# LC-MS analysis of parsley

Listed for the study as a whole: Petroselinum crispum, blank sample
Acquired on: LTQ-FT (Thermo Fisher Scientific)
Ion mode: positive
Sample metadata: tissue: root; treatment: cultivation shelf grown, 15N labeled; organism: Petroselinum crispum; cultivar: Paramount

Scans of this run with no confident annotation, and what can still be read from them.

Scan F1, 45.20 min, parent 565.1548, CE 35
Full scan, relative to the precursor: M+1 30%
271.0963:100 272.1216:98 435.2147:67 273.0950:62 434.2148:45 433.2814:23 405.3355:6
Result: Best ion formula, uncertain: C26H29O14+. This scan alone may not settle the call.

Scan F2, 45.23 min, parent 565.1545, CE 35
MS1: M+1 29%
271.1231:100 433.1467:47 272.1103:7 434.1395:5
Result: Best ion formula, uncertain: C26H29O14+. This scan alone may not settle the call. Much of the strong signal is not assigned to this ion.

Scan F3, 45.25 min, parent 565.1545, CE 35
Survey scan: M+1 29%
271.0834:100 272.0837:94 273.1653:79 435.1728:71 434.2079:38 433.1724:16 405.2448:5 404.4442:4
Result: Composition C26H29O14+; not identified further. This scan alone may not settle the call.

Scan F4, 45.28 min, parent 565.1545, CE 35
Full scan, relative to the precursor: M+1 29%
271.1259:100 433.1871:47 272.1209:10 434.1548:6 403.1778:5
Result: Best ion formula, uncertain: C26H29O14+. This scan alone may not settle the call. Much of the strong signal is not assigned to this ion.

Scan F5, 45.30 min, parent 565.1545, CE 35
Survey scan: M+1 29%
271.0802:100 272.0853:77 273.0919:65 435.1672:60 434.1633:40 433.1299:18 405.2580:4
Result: Composition C26H29O14+; not identified further. This scan alone may not settle the call.
Assigned peaks: m/z 271.0802 C12H15O7+ | m/z 273.0919 C19H13O2+ | m/z 433.1299 C25H21O7+
Possible structures for C26H28O14 [M+H]+ (probability): 0.07 Ficuflavoside, O=c1cc(-c2ccc(O)cc2)oc2c(C3OC(CO)C(O)C(O)C3OC3OCC(O)(CO)C3O)c(O)cc(O)c12 | 0.03 O=c1c(-c2ccc(O)cc2)coc2c(C3OC(CO)C(O)C(OC4OCC(O)C(O)C4O)C3O)c(O)cc(O)c12 | 0.03 Genistein 7-O-glucoside-4'-O-apioside, O=c1c(-c2ccc(OC3OCC(O)(CO)C3O)cc2)coc2cc(OC3OC(CO)C(O)C(O)C3O)cc(O)c12 | 0.87 other

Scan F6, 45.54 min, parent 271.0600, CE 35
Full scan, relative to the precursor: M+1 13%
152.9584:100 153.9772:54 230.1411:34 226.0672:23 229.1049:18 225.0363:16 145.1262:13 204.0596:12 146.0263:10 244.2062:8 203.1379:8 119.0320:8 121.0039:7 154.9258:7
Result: Composition C15H11O5+; not identified further. May be an in-source fragment.

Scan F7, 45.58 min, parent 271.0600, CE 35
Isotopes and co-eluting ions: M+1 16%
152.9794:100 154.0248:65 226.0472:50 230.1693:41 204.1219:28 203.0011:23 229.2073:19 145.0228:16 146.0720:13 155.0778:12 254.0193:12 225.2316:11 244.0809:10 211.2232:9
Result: Composition C15H11O5+; not identified further. May be an in-source fragment.

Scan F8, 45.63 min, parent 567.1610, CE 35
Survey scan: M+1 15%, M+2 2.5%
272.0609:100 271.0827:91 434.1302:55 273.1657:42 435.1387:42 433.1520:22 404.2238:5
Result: Best ion formula, uncertain: C26H29O14+. What was isolated is the M+2 isotope of that ion.

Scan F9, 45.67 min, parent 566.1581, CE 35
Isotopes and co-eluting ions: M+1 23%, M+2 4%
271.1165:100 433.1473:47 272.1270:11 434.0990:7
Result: Tentatively Apiin, O=c1cc(-c2ccc(O)cc2)oc2cc(OC3OC(CO)C(O)C(O)C3OC3OCC(O)(CO)C3O)cc(O)c12 or a related isomer (C26H28O14, [M+H]+). What was isolated is the M+1 isotope of that ion.

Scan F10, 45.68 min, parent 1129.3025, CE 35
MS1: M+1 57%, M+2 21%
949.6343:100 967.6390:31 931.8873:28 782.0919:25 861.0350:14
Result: Best ion formula, uncertain: C52H57O28+. This ion alone may not settle the call. Much of the strong signal is not assigned to this ion.

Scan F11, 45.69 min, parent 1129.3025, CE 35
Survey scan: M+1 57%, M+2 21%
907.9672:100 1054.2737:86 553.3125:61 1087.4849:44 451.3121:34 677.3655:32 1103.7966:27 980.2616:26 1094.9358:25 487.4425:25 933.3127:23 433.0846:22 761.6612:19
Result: Best ion formula, uncertain: C52H57O28+. This ion alone may not settle the call. Much of the strong signal is not assigned to this ion.

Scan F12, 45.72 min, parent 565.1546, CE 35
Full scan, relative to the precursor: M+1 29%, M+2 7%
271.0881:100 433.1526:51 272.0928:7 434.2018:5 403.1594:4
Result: Composition C26H29O14+; not identified further. This scan alone may not settle the call. Much of the strong signal is not assigned to this ion.

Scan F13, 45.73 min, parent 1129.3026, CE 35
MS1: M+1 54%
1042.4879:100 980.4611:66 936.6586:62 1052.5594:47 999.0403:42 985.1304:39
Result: Best ion formula, uncertain: C52H57O28+. This ion alone may not settle the call. Much of the strong signal is not assigned to this ion.

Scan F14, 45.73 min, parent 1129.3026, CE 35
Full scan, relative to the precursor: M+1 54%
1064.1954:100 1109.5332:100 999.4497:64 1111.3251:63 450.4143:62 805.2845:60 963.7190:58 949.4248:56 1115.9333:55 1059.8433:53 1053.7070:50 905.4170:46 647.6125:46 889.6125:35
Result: Best ion formula, uncertain: C52H57O28+. This ion alone may not settle the call. Much of the strong signal is not assigned to this ion.

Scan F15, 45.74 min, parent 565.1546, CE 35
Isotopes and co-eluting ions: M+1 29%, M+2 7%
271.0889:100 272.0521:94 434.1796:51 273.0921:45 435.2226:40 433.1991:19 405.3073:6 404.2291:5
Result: Composition C26H29O14+; not identified further. This scan alone may not settle the call. Much of the strong signal is not assigned to this ion.

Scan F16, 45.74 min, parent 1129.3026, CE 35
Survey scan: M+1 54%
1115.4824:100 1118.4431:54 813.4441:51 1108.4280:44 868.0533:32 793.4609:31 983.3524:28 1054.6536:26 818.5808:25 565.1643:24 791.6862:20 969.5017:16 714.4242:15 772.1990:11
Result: Best ion formula, uncertain: C52H57O28+. This ion alone may not settle the call. Much of the strong signal is not assigned to this ion.

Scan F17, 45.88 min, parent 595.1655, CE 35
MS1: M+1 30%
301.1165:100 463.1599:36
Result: Composition C27H31O15+; not identified further. This scan alone may not settle the call. Much of the strong signal is not assigned to this ion.

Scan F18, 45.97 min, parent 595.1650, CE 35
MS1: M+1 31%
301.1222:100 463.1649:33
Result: Composition C27H31O15+; not identified further. This scan alone may not settle the call.
Assigned peaks: m/z 301.1222 C21H17O2+

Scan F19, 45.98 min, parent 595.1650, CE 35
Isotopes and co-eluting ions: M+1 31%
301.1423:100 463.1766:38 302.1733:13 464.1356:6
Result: Composition C27H31O15+; not identified further. This scan alone may not settle the call.
Assigned peaks: m/z 301.1423 C18H21O4+

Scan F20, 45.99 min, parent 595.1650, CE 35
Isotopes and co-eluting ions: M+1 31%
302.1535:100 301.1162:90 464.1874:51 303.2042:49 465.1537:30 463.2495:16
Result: Composition C27H31O15+; not identified further. This scan alone may not settle the call. Much of the strong signal is not assigned to this ion.

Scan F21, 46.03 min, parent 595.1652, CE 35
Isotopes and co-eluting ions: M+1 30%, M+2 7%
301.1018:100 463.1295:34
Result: Best ion formula, uncertain: C27H31O15+. This scan alone may not settle the call.
Assigned peaks: m/z 301.1018 C24H13+

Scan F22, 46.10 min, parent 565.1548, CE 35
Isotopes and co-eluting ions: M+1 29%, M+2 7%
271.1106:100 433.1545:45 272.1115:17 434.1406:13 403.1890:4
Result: Best ion formula, uncertain: C26H29O14+. This scan alone may not settle the call.
Assigned peaks: m/z 271.1106 C20H15O+
Possible structures for C26H28O14 [M+H]+ (probability): 0.13 CC(=O)OCC1OC(OC2=CC(=O)c3c(O)c(C)c(C)c(O)c3C2=O)C(OC(C)=O)C(OC(C)=O)C1OC(C)=O | 0.87 other

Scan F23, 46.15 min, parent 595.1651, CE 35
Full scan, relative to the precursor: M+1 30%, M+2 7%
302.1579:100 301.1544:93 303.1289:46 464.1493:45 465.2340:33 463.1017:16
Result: Composition C27H31O15+; not identified further. This scan alone may not settle the call. Much of the strong signal is not assigned to this ion.

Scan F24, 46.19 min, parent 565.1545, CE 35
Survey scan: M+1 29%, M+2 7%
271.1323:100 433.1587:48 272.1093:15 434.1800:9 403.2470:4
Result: Best ion formula, uncertain: C26H29O14+. This scan alone may not settle the call.
Assigned peaks: m/z 271.1323 C17H19O3+
Possible structures for C26H28O14 [M+H]+ (probability): 0.13 CC(=O)OCC1OC(OC2=CC(=O)c3c(O)c(C)c(C)c(O)c3C2=O)C(OC(C)=O)C(OC(C)=O)C1OC(C)=O | 0.87 other

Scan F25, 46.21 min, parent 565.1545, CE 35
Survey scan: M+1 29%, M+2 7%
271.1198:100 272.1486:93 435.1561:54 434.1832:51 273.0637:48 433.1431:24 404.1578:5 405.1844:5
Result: Best ion formula, uncertain: C26H29O14+. This scan alone may not settle the call. Much of the strong signal is not assigned to this ion.

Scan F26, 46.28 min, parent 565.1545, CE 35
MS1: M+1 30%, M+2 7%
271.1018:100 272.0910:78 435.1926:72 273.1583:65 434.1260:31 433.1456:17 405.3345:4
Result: Best ion formula, uncertain: C26H29O14+. This scan alone may not settle the call.

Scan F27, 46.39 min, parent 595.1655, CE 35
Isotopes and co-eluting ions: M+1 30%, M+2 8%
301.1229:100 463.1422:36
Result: Best ion formula, uncertain: C27H31O15+. This scan alone may not settle the call.
Assigned peaks: m/z 301.1229 C21H17O2+

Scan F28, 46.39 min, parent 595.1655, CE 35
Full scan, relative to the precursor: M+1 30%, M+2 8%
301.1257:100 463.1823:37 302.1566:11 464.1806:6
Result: Best ion formula, uncertain: C27H31O15+. This scan alone may not settle the call.

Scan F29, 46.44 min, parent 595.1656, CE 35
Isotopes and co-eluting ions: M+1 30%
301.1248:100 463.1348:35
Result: Best ion formula, uncertain: C27H31O15+. This scan alone may not settle the call.
